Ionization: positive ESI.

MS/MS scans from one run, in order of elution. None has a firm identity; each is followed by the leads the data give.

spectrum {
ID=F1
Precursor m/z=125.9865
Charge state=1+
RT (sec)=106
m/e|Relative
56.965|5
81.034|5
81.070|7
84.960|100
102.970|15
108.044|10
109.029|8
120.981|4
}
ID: Likely calcium adduct ion: CaC3H4NO2+.

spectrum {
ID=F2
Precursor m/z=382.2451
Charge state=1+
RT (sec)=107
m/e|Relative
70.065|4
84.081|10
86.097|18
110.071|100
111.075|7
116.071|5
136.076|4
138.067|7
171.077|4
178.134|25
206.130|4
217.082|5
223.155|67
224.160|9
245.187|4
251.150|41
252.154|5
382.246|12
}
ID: [M+H]+ of C18H31N5O4; a weak lead is CCC(C)C(NC(=O)C(NC(=O)C(N)Cc1cnc[nH]1)C(C)CC)C(=O)O or something close to it.
Fragment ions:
  70.065 C4H8N+
  84.081 C5H10N+
  86.097 C5H12N+
  110.071 C5H8N3+
  116.071 C5H10NO2+
  138.067 C6H8N3O+
  178.134 C10H16N3+
  206.130 C11H16N3O+
  223.155 C11H19N4O+
  251.150 C12H19N4O2+
  382.246 C18H32N5O4+ precursor
Structure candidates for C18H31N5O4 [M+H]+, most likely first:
  CC(C)CC(NC(=O)C(CC(C)C)NC(=O)C(N)Cc1cnc[nH]1)C(=O)O 16%
  CCC(C)C(NC(=O)C(CC(C)C)NC(=O)C(N)Cc1cnc[nH]1)C(=O)O 8%
  CCC(C)C(NC(=O)C(NC(=O)C(N)Cc1cnc[nH]1)C(C)CC)C(=O)O 8%
  CCC(C)C(NC(=O)C(N)Cc1cnc[nH]1)C(=O)NC(CC(C)C)C(=O)O 6%
  something else 62%

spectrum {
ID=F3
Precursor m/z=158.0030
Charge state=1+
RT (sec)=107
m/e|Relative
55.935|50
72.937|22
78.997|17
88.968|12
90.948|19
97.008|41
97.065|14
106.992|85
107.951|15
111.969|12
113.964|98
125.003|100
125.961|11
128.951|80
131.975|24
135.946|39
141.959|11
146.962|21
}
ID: Reads as inorganic or metal-containing ion.

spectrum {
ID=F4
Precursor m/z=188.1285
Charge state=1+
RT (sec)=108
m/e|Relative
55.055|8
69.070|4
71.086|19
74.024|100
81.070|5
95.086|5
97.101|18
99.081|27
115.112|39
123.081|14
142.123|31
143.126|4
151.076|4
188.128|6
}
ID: Likely 2-amino-4-oxononanoic acid, CCCCCC(=O)CC(N)C(=O)O (C9H17NO3, [M+H]+). Likely class: Carboxylic acids and derivatives.
Fragment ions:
  55.055 C4H7+
  71.086 C5H11+ from *CCCCC
  74.024 C2H4NO2+
  81.070 C6H9+
  95.086 C7H11+
  97.101 C7H13+
  99.081 C6H11O+ from *C(=O)CCCCC
  115.112 C7H15O+ from *CC(=O)CCCCC
  123.081 C8H11O+
  142.123 C8H16NO+
  188.128 C9H18NO3+ precursor
Structure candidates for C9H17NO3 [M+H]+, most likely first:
  2-amino-4-oxononanoic acid, CCCCCC(=O)CC(N)C(=O)O 70%
  something else 30%

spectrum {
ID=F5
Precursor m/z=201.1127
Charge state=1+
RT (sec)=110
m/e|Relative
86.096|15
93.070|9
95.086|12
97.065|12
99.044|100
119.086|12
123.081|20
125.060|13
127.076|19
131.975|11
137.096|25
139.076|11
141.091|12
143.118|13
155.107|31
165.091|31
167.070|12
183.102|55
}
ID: Precursor loses H2O to 183.102, 2 H2O to 165.091, CH2O2 to 155.107, CH2O2 + H2O to 137.096. Small ions: 155.107 C9H15O2+, 143.118 C7H15N2O+, 141.091 C8H13O2+, 139.076 C8H11O2+, 137.096 C9H13O+, 127.076 C7H11O2+, 125.060 C7H9O2+, 123.081 C8H11O+, 99.044 C5H7O2+, 97.065 C6H9O+, 95.086 C7H11+, 93.070 C7H9+.

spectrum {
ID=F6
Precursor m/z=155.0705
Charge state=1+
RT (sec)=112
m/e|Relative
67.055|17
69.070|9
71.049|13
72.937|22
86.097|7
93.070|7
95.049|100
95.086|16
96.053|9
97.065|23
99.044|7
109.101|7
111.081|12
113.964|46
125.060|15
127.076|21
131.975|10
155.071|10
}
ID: Ion C8H11O3+, likely [M+H]+ of C8H10O3; structure open.
Fragment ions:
  67.055 C5H7+
  69.070 C5H9+
  71.049 C4H7O+
  93.070 C7H9+
  95.049 C6H7O+
  97.065 C6H9O+
  99.044 C5H7O2+
  111.081 C7H11O+
  125.060 C7H9O2+
  127.076 C7H11O2+
  155.071 C8H11O3+ precursor

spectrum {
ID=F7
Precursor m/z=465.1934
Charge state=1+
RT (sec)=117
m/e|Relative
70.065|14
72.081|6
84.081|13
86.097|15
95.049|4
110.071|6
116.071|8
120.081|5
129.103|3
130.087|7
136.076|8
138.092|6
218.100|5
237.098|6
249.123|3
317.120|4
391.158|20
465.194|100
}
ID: Small ions: 138.092 C8H12NO+, 136.076 C8H10NO+, 130.087 C6H12NO2+, 129.103 C6H13N2O+, 120.081 C8H10N+, 116.071 C5H10NO2+, 110.071 C5H8N3+, 95.049 C6H7O+, 86.097 C5H12N+, 84.081 C5H10N+, 72.081 C4H10N+, 70.065 C4H8N+.

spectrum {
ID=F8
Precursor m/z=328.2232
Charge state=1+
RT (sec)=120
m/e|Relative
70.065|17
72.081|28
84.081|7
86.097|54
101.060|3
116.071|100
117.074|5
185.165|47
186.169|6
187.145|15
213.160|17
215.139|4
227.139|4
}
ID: [M+H]+ of C16H29N3O4; a weak lead is Leu-Val-Pro, CC(C)CC(N)C(=O)NC(C(=O)N1CCCC1C(=O)O)C(C)C or something close to it.
Fragment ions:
  70.065 C4H8N+
  72.081 C4H10N+
  84.081 C5H10N+
  86.097 C5H12N+
  116.071 C5H10NO2+
  185.165 C10H21N2O+
  187.145 C9H19N2O2+
  213.160 C11H21N2O2+
Structure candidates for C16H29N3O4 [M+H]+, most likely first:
  Ile-Val-Pro, CCC(C)C(N)C(=O)NC(C(=O)N1CCCC1C(=O)O)C(C)C 10%
  Val-Ile-Pro, CCC(C)C(NC(=O)C(N)C(C)C)C(=O)N1CCCC1C(=O)O 8%
  Leu-Val-Pro, CC(C)CC(N)C(=O)NC(C(=O)N1CCCC1C(=O)O)C(C)C 6%
  Val-Leu-Pro, CC(C)CC(NC(=O)C(N)C(C)C)C(=O)N1CCCC1C(=O)O 4%
  something else 72%

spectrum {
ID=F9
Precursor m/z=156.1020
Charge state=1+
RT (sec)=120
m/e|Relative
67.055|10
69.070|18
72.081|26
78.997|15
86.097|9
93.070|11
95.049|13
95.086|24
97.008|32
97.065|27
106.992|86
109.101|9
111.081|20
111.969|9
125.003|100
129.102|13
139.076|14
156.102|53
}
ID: Ion C8H14NO2+, likely [M+H]+ of C8H13NO2; structure open. Much of the strong signal is not assigned to this ion.

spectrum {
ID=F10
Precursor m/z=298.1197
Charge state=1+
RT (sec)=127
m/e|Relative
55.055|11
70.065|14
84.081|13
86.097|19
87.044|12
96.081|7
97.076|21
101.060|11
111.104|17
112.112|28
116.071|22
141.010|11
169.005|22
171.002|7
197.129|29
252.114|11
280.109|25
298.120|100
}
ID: Precursor loses H2O to 280.109, CH2O2 to 252.114. Small ions: 116.071 C5H10NO2+, 112.112 C7H14N+, 101.060 C5H9O2+, 97.076 C5H9N2+, 96.081 C6H10N+, 87.044 C4H7O2+, 86.097 C5H12N+, 84.081 C5H10N+, 70.065 C4H8N+, 55.055 C4H7+.

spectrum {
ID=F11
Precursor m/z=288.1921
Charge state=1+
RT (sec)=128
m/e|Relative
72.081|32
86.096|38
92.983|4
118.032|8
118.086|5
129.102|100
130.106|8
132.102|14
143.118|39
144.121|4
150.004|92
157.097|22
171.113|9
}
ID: Ion C13H26N3O4+, likely [M+H]+ of C13H25N3O4; structure open. A better scan would help confirm this.
Fragment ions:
  72.081 C4H10N+
  86.096 C5H12N+
  118.086 C5H12NO2+
  129.102 C6H13N2O+
  132.102 C6H14NO2+
  143.118 C7H15N2O+
  157.097 C7H13N2O2+
  171.113 C8H15N2O2+

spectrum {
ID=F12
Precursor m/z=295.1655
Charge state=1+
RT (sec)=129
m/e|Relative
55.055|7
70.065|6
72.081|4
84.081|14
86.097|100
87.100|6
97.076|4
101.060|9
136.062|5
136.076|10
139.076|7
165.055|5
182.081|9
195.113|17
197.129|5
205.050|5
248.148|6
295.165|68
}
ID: Ion C15H23N2O4+, likely [M+H]+ of C15H22N2O4; structure open.
Fragment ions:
  55.055 C4H7+
  70.065 C4H8N+
  72.081 C4H10N+
  84.081 C5H10N+
  86.097 C5H12N+
  97.076 C5H9N2+
  101.060 C5H9O2+
  136.076 C8H10NO+
  139.076 C8H11O2+
  165.055 C9H9O3+
  182.081 C9H12NO3+
  195.113 C10H15N2O2+
  197.129 C10H17N2O2+
  295.165 C15H23N2O4+ precursor

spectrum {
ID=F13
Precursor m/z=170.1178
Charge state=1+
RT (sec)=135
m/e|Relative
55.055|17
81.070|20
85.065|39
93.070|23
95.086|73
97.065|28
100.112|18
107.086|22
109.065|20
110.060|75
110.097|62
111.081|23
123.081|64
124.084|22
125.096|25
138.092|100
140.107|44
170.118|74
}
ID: Ion C9H16NO2+, likely [M+H]+ of C9H15NO2; structure open.
Fragment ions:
  55.055 C4H7+
  81.070 C6H9+
  85.065 C5H9O+
  93.070 C7H9+
  95.086 C7H11+
  97.065 C6H9O+
  100.112 C6H14N+
  107.086 C8H11+
  109.065 C7H9O+
  110.060 C6H8NO+
  110.097 C7H12N+
  111.081 C7H11O+
  123.081 C8H11O+
  125.096 C8H13O+
  138.092 C8H12NO+
  140.107 C8H14NO+
  170.118 C9H16NO2+ precursor

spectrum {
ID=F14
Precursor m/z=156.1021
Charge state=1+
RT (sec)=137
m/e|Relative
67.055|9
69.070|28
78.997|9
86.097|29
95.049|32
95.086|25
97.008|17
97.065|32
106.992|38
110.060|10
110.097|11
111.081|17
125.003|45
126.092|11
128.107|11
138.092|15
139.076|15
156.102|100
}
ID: Ion C8H14NO2+, likely [M+H]+ of C8H13NO2; structure open.
Fragment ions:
  67.055 C5H7+
  69.070 C5H9+
  86.097 C5H12N+
  95.049 C6H7O+
  95.086 C7H11+
  97.065 C6H9O+
  110.060 C6H8NO+
  110.097 C7H12N+
  111.081 C7H11O+
  126.092 C7H12NO+
  128.107 C7H14NO+
  138.092 C8H12NO+
  139.076 C8H11O2+
  156.102 C8H14NO2+ precursor

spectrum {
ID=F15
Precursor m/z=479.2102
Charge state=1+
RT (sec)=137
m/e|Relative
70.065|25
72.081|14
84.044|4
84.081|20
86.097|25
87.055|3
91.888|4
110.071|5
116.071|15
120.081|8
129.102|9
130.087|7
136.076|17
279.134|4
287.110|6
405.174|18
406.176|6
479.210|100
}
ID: Small ions: 136.076 C8H10NO+, 130.087 C6H12NO2+, 129.102 C6H13N2O+, 120.081 C8H10N+, 116.071 C5H10NO2+, 110.071 C5H8N3+, 87.055 C3H7N2O+, 86.097 C5H12N+, 84.081 C5H10N+, 84.044 C4H6NO+, 72.081 C4H10N+, 70.065 C4H8N+.

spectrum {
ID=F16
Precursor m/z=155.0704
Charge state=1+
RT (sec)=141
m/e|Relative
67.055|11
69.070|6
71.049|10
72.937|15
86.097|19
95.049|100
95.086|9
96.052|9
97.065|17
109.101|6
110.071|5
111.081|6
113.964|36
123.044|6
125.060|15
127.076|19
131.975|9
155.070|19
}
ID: Precursor loses CO to 127.076, CH2O to 125.060, C2H4O2 to 95.049. Small ions: 127.076 C7H11O2+, 125.060 C7H9O2+, 123.044 C7H7O2+, 111.081 C7H11O+, 110.071 C5H8N3+, 97.065 C6H9O+, 95.086 C7H11+, 95.049 C6H7O+, 71.049 C4H7O+, 69.070 C5H9+, 67.055 C5H7+.

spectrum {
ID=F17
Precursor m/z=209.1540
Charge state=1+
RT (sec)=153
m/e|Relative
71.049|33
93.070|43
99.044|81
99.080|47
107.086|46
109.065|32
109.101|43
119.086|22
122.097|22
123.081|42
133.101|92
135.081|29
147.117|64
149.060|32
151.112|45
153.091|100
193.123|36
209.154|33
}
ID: Precursor loses C4H8 to 153.091. Small ions: 151.112 C10H15O+, 147.117 C11H15+, 135.081 C9H11O+, 133.101 C10H13+, 123.081 C8H11O+, 119.086 C9H11+, 109.101 C8H13+, 109.065 C7H9O+, 107.086 C8H11+, 99.080 C6H11O+, 99.044 C5H7O2+, 93.070 C7H9+, 71.049 C4H7O+.

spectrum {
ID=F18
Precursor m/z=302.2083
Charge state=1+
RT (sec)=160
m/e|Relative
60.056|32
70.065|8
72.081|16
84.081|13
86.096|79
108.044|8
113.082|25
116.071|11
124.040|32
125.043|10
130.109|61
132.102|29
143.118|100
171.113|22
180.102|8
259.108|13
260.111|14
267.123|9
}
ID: Ion C14H28N3O4+, likely [M+H]+ of C14H27N3O4; structure open. A better scan would help confirm this.
Fragment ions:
  70.065 C4H8N+
  72.081 C4H10N+
  84.081 C5H10N+
  86.096 C5H12N+
  108.044 C6H6NO+
  116.071 C5H10NO2+
  124.040 C6H6NO2+
  132.102 C6H14NO2+
  143.118 C7H15N2O+
  171.113 C8H15N2O2+

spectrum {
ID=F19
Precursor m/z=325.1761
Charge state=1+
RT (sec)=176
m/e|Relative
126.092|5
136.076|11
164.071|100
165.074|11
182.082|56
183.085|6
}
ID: Best ion formula, uncertain: C16H25N2O5+. Another ion of the same compound would help confirm this.
Fragment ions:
  126.092 C7H12NO+
  136.076 C8H10NO+
  164.071 C9H10NO2+
  182.082 C9H12NO3+

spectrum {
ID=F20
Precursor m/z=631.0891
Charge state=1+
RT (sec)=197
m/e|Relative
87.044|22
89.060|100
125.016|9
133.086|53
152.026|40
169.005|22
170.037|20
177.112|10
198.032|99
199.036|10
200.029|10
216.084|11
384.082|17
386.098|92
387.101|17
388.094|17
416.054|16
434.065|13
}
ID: Small ions: 133.086 C6H13O3+, 89.060 C4H9O2+, 87.044 C4H7O2+.

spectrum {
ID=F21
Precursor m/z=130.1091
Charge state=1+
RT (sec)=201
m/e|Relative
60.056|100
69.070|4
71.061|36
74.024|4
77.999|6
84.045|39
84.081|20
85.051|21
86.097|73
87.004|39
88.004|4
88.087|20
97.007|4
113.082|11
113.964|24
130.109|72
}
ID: Ion C4H12N5+, likely [M+H]+ of C4H11N5; structure open.

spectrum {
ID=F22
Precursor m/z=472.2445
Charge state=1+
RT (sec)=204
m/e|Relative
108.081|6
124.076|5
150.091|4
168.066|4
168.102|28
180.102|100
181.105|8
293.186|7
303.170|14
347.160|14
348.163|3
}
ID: Best ion formula, uncertain: C25H34N3O6+.
Fragment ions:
  108.081 C7H10N+
  124.076 C7H10NO+
  168.102 C9H14NO2+
  180.102 C10H14NO2+
  293.186 C16H25N2O3+
  303.170 C17H23N2O3+
  347.160 C18H23N2O5+

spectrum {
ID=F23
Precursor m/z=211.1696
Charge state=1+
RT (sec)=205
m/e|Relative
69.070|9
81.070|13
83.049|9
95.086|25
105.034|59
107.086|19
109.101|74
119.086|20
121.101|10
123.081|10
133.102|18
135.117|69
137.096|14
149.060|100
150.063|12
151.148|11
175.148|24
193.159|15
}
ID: Ion C13H23O2+, likely [M+H]+ of C13H22O2; structure open.
Fragment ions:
  69.070 C5H9+
  81.070 C6H9+
  83.049 C5H7O+
  95.086 C7H11+
  107.086 C8H11+
  109.101 C8H13+
  121.101 C9H13+
  123.081 C8H11O+
  133.102 C10H13+
  135.117 C10H15+
  137.096 C9H13O+
  151.148 C11H19+
  175.148 C13H19+
  193.159 C13H21O+

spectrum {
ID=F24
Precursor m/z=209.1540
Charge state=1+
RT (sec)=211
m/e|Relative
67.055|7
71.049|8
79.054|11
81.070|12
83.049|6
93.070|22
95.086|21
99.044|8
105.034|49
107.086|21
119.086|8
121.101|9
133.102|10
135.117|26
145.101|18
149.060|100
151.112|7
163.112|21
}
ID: Ion C13H21O2+, likely [M+H]+ of C13H20O2; structure open.
Fragment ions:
  67.055 C5H7+
  71.049 C4H7O+
  79.054 C6H7+
  81.070 C6H9+
  83.049 C5H7O+
  93.070 C7H9+
  95.086 C7H11+
  99.044 C5H7O2+
  105.034 C7H5O+
  107.086 C8H11+
  119.086 C9H11+
  121.101 C9H13+
  133.102 C10H13+
  135.117 C10H15+
  145.101 C11H13+
  151.112 C10H15O+
  163.112 C11H15O+
Structure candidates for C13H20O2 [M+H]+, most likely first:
  CC(=O)C=CC12OC1(C)CCCC2(C)C 12%
  CC1=CC(=O)CC(C)(C)C1C=CC(C)O 6%
  something else 82%

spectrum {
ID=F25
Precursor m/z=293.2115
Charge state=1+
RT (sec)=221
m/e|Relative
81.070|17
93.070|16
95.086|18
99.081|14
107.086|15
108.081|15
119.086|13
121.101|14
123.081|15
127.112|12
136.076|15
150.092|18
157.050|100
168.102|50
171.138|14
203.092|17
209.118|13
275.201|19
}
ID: Ion formula C18H29O3+; adduct and structure open.
